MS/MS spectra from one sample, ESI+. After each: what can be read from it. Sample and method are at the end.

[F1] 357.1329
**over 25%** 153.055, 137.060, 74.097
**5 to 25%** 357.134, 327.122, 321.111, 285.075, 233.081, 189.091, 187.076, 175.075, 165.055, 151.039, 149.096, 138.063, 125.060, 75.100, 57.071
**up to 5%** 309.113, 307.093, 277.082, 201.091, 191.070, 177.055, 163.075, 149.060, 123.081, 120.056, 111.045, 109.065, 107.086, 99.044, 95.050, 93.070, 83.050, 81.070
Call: Likely formula C20H20O6 ([M+H]+, ion C20H21O6+). tR 2.7 min.
Assigned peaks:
m/z 357.134 C20H21O6+ (precursor)
m/z 233.081 C13H13O4+
m/z 189.091 C12H13O2+
m/z 187.076 C12H11O2+
m/z 175.075 C11H11O2+
m/z 165.055 C9H9O3+
m/z 163.075 C10H11O2+
m/z 153.055 C8H9O3+
m/z 151.039 C8H7O3+
m/z 137.060 C8H9O2+
m/z 125.060 C7H9O2+
m/z 109.065 C7H9O+
m/z 99.044 C5H7O2+
m/z 57.071 C4H9+
Ranked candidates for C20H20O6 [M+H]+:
Conidendrin, COc1cc(C2c3cc(O)c(OC)cc3CC3C(=O)OCC32)ccc1O, p=9%
Pluviatilol, COc1cc(C2OCC3C(c4ccc5c(c4)OCO5)OCC23)ccc1O, p=7%
something else, p=84%

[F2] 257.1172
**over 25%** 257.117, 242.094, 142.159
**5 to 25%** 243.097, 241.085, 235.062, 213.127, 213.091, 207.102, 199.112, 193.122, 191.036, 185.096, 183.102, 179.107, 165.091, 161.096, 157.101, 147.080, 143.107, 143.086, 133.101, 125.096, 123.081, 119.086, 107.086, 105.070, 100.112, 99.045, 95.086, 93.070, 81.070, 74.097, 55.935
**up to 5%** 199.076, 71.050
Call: Likely formula C16H16O3 ([M+H]+, ion C16H17O3+). tR 2.7 min.
Assigned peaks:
m/z 257.117 C16H17O3+ (precursor)
m/z 242.094 C15H14O3+•
m/z 213.127 C15H17O+ loss of CO2
m/z 213.091 C14H13O2+ loss of C2H4O
m/z 207.102 C12H15O3+ loss of C4H2
m/z 199.112 C14H15O+ loss of C2H2O2
m/z 199.076 C13H11O2+ loss of C3H6O
m/z 185.096 C13H13O+ loss of C3H4O2
m/z 165.091 C10H13O2+ loss of C6H4O
m/z 161.096 C11H13O+ loss of C5H4O2
m/z 157.101 C12H13+
m/z 143.086 C11H11+
m/z 125.096 C8H13O+
m/z 119.086 C9H11+
m/z 107.086 C8H11+
m/z 105.070 C8H9+
m/z 99.045 C5H7O2+
m/z 95.086 C7H11+
m/z 93.070 C7H9+
m/z 81.070 C6H9+
m/z 71.050 C4H7O+

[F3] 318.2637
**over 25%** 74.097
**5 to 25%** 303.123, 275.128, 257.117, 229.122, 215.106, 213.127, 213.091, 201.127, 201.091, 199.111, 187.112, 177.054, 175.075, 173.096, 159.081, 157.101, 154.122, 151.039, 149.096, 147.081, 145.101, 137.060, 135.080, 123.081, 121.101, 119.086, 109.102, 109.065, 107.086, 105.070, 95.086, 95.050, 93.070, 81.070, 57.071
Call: Candidate ion formulas, none certain: C17H36NO4+ (score 0.71, explains 73%). If C17H36NO4+: fragment formulas: 157.101 C12H13+, 154.122 C9H16NO+, 137.060 C8H9O2+, 119.086 C9H11+, 109.102 C8H13+, 109.065 C7H9O+, 107.086 C8H11+, 105.070 C8H9+, 95.086 C7H11+, 95.050 C6H7O+, 93.070 C7H9+, 81.070 C6H9+, 57.071 C4H9+. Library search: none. tR 2.8 min.

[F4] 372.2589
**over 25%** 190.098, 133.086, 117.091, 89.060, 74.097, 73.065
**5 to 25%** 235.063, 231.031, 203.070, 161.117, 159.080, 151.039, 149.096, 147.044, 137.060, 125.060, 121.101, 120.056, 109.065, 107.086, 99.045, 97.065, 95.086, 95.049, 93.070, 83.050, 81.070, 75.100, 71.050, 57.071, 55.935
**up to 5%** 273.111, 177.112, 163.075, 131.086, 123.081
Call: Ion formula C16H38NO8+; adduct and structure open. Likely class: Organooxygen compounds. This scan alone may not settle the call. tR 2.6 min.
Assigned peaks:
m/z 177.112 C8H17O4+
m/z 163.075 C10H11O2+
m/z 161.117 C8H17O3+
m/z 159.080 C11H11O+
m/z 151.039 C8H7O3+
m/z 147.044 C9H7O2+
m/z 137.060 C8H9O2+
m/z 125.060 C7H9O2+
m/z 117.091 C6H13O2+
m/z 109.065 C7H9O+
m/z 107.086 C8H11+
m/z 99.045 C5H7O2+
m/z 97.065 C6H9O+
m/z 95.086 C7H11+
m/z 95.049 C6H7O+
m/z 93.070 C7H9+
m/z 89.060 C4H9O2+
m/z 83.050 C5H7O+
m/z 81.070 C6H9+
m/z 73.065 C4H9O+
m/z 71.050 C4H7O+
m/z 57.071 C4H9+

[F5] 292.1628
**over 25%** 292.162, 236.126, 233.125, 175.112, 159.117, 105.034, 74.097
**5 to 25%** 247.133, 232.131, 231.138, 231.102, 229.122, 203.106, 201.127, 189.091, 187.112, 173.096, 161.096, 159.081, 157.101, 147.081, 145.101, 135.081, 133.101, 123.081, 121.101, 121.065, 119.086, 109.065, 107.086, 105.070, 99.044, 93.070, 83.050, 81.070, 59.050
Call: Small ions: 121.065 C8H9O+, 119.086 C9H11+, 109.065 C7H9O+, 107.086 C8H11+, 105.070 C8H9+, 99.044 C5H7O2+, 93.070 C7H9+, 83.050 C5H7O+, 81.070 C6H9+, 74.097 C4H12N+. No confident formula. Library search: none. tR 2.8 min.

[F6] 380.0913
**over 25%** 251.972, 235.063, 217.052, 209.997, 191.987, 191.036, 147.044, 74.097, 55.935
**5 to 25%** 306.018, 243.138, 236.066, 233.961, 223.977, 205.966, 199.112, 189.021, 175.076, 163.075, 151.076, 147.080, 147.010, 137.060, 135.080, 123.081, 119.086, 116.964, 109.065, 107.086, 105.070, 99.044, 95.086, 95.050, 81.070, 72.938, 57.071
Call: Small ions: 151.076 C9H11O2+, 119.086 C9H11+, 109.065 C7H9O+, 107.086 C8H11+, 105.070 C8H9+, 99.044 C5H7O2+, 95.086 C7H11+, 95.050 C6H7O+, 81.070 C6H9+, 74.097 C4H12N+. Candidate ion formulas, none certain: C16H18N3O6S+ (score 0.18, explains 78%). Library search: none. tR 2.7 min.

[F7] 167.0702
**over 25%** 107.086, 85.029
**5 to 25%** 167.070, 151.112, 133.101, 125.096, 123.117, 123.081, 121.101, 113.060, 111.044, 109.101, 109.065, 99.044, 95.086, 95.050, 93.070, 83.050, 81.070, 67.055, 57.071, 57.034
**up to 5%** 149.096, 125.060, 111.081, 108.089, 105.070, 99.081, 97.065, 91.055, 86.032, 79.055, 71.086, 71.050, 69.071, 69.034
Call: Likely formula C9H10O3 ([M+H]+, ion C9H11O3+). tR 2.6 min.
Assigned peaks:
m/z 167.070 C9H11O3+ (precursor)
m/z 113.060 C6H9O2+ loss of C3H2O
m/z 111.044 C6H7O2+ loss of C3H4O
m/z 109.065 C7H9O+ loss of C2H2O2
m/z 99.044 C5H7O2+ loss of C4H4O
m/z 95.086 C7H11+ loss of C2O3
m/z 95.050 C6H7O+ loss of C3H4O2
m/z 93.070 C7H9+ loss of C2H2O3
m/z 85.029 C4H5O2+ loss of C5H6O
m/z 83.050 C5H7O+ loss of C4H4O2
m/z 81.070 C6H9+ loss of C3H2O3
m/z 71.050 C4H7O+ loss of C5H4O2
m/z 67.055 C5H7+
m/z 57.034 C3H5O+

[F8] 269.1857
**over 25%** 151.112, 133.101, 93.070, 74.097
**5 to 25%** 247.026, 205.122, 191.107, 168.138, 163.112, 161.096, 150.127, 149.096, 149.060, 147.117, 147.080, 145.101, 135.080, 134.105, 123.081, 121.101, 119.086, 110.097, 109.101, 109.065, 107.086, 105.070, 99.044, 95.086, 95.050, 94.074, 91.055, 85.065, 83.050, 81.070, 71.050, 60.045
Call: Candidate ion formulas, none certain: C14H25N2O3+ (score 0.75, explains 93%). If right, neutral C14H24N2O3, [M+H]+. If C14H25N2O3+: assigned ions: 205.122 C13H17O2+, 191.107 C12H15O2+, 168.138 C10H18NO+, 163.112 C11H15O+, 161.096 C11H13O+, 151.112 C10H15O+, 150.127 C10H16N+, 147.117 C11H15+, 119.086 C9H11+, 110.097 C7H12N+, 109.101 C8H13+, 109.065 C7H9O+, 107.086 C8H11+, 105.070 C8H9+, 99.044 C5H7O2+, 95.086 C7H11+, 95.050 C6H7O+, 93.070 C7H9+, 91.055 C7H7+, 85.065 C5H9O+, 83.050 C5H7O+, 81.070 C6H9+, 74.097 C4H12N+, 71.050 C4H7O+, 60.045 C2H6NO+. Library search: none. tR 2.8 min.

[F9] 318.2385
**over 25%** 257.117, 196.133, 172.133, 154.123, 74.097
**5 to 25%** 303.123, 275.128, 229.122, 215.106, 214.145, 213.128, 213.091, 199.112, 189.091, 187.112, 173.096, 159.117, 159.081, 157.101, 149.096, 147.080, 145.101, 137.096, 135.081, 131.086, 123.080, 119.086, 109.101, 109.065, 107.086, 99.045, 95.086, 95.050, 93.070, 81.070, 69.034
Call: Small ions: 172.133 C9H18NO2+, 154.123 C9H16NO+, 137.096 C9H13O+, 109.101 C8H13+, 109.065 C7H9O+, 107.086 C8H11+, 99.045 C5H7O2+, 95.086 C7H11+, 95.050 C6H7O+, 93.070 C7H9+, 81.070 C6H9+, 74.097 C4H12N+, 69.034 C4H5O+. Candidate ion formulas, none certain: C15H32N3O4+ (score 0.31, explains 67%). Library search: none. tR 2.7 min.

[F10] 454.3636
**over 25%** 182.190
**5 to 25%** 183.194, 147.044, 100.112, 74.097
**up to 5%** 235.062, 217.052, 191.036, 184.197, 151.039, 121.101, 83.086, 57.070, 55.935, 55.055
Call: Candidate ion formulas, none certain: C25H48N3O4+ (score 0.82, explains 69%). If right, neutral C25H47N3O4, [M+H]+. If C25H48N3O4+: fragments: 182.190 C12H24N+, 147.044 C9H7O2+, 100.112 C6H14N+, 74.097 C4H12N+. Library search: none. tR 2.6 min.

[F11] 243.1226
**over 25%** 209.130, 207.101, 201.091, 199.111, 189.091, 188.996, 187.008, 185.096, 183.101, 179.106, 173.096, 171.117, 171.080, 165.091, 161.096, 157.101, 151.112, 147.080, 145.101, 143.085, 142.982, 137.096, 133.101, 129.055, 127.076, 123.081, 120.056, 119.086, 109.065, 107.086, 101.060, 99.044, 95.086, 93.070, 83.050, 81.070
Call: Likely formula C12H18O5 ([M+H]+, ion C12H19O5+). tR 2.7 min.
Assigned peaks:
m/z 207.101 C12H15O3+ loss of 2 H2O
m/z 189.091 C12H13O2+ loss of 3 H2O
m/z 183.101 C10H15O3+ loss of C2H4O2
m/z 179.106 C11H15O2+ loss of CH2O2 + H2O
m/z 171.080 C12H11O+ loss of H8O4
m/z 165.091 C10H13O2+ loss of C2H6O3
m/z 161.096 C11H13O+ loss of CH6O4
m/z 151.112 C10H15O+ loss of C2H4O4
m/z 143.085 C11H11+
m/z 137.096 C9H13O+
m/z 129.055 C6H9O3+
m/z 127.076 C7H11O2+
m/z 119.086 C9H11+
m/z 109.065 C7H9O+
m/z 107.086 C8H11+
m/z 101.060 C5H9O2+
m/z 99.044 C5H7O2+
m/z 95.086 C7H11+
m/z 93.070 C7H9+
m/z 83.050 C5H7O+
m/z 81.070 C6H9+

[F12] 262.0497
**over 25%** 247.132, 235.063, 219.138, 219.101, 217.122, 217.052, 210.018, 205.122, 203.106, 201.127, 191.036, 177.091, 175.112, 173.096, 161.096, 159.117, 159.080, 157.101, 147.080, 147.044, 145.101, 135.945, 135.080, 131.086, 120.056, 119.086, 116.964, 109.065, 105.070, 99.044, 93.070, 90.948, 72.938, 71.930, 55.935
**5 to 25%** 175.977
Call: Likely iron adduct ion: FeC9H18O5+. tR 2.7 min.

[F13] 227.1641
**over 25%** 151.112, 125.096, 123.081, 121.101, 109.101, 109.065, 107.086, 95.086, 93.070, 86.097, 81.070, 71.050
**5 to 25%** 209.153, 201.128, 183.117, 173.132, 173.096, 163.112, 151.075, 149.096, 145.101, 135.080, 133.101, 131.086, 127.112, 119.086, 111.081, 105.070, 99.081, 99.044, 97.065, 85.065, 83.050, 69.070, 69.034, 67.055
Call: Precursor loses H2O to 209.153, 3 H2O to 173.132. Small ions: 151.112 C10H15O+, 127.112 C8H15O+, 125.096 C8H13O+, 111.081 C7H11O+, 109.101 C8H13+, 109.065 C7H9O+, 107.086 C8H11+, 99.081 C6H11O+, 99.044 C5H7O2+, 97.065 C6H9O+, 95.086 C7H11+, 93.070 C7H9+, 85.065 C5H9O+, 83.050 C5H7O+, 81.070 C6H9+, 71.050 C4H7O+, 69.070 C5H9+, 69.034 C4H5O+. No confident formula. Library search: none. tR 2.8 min.

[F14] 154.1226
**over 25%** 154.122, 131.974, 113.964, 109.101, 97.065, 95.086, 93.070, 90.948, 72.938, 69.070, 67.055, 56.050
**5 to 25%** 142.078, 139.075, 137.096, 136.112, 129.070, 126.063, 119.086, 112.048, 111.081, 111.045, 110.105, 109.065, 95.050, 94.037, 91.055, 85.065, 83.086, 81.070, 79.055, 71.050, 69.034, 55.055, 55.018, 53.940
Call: [M+H-H2O]+ of C9H17NO2; a weak lead is gabapentin, NCC1(CC(=O)O)CCCCC1 or something close to it. tR 2.7 min.
Assigned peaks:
m/z 154.122 C9H16NO+ (precursor)
m/z 137.096 C9H13O+ loss of NH3
m/z 136.112 C9H14N+ loss of H2O
m/z 119.086 C9H11+ loss of H2O + NH3
m/z 111.081 C7H11O+ loss of C2H5N
m/z 109.101 C8H13+ loss of CH3NO
m/z 109.065 C7H9O+ loss of C2H7N
m/z 97.065 C6H9O+ loss of C3H7N
m/z 95.086 C7H11+ loss of C2H5NO
m/z 95.050 C6H7O+ loss of C3H9N
m/z 93.070 C7H9+ loss of C2H7NO
m/z 91.055 C7H7+ loss of C2H9NO
m/z 85.065 C5H9O+ loss of C4H7N
m/z 83.086 C6H11+ loss of C3H5NO
m/z 81.070 C6H9+ loss of C3H7NO
m/z 79.055 C6H7+ loss of C3H9NO
m/z 71.050 C4H7O+ loss of C5H9N
m/z 69.070 C5H9+ loss of C4H7NO
m/z 69.034 C4H5O+ loss of C5H11N
m/z 67.055 C5H7+ loss of C4H9NO
m/z 56.050 C3H6N+ loss of C6H10O
m/z 55.055 C4H7+ loss of C5H9NO
m/z 55.018 C3H3O+ loss of C6H13N
Ranked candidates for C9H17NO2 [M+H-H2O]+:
gabapentin, NCC1(CC(=O)O)CCCCC1, p=19%
something else, p=81%

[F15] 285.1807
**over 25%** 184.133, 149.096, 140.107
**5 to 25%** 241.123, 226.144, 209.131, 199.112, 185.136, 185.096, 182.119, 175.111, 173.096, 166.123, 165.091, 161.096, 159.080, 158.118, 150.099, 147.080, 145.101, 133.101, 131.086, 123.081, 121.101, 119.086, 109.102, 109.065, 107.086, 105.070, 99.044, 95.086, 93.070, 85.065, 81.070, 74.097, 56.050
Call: Ion formula probably C14H25N2O4+. The call may need more than this one scan. tR 2.8 min.
Assigned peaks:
m/z 226.144 C12H20NO3+ loss of C2H5NO
m/z 185.096 C13H13O+
m/z 184.133 C10H18NO2+
m/z 182.119 C10H16NO2+
m/z 175.111 C12H15O+
m/z 173.096 C12H13O+
m/z 166.123 C10H16NO+
m/z 165.091 C10H13O2+
m/z 161.096 C11H13O+
m/z 159.080 C11H11O+
m/z 158.118 C8H16NO2+
m/z 140.107 C8H14NO+
m/z 119.086 C9H11+
m/z 109.102 C8H13+
m/z 109.065 C7H9O+
m/z 107.086 C8H11+
m/z 105.070 C8H9+
m/z 99.044 C5H7O2+
m/z 95.086 C7H11+
m/z 93.070 C7H9+
m/z 85.065 C5H9O+
m/z 81.070 C6H9+
m/z 74.097 C4H12N+
m/z 56.050 C3H6N+

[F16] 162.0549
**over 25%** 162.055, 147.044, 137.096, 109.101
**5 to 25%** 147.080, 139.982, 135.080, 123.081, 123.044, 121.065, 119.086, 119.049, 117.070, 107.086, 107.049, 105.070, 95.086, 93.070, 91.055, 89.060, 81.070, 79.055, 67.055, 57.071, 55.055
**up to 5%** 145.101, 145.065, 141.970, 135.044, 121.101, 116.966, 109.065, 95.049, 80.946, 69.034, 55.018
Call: Ion formula probably C9H8NO2+. Much of the strong signal is not assigned to this ion. tR 2.8 min.

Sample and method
Source given for the study: environmental samples
Acquired on: Q Exactive HF
Study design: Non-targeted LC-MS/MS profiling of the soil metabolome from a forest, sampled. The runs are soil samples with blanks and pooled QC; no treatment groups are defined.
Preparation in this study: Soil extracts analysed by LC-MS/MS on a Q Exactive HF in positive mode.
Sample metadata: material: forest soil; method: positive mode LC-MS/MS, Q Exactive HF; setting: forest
Title: Tuebingen Forest Soil Meta-Metabolome
Accession: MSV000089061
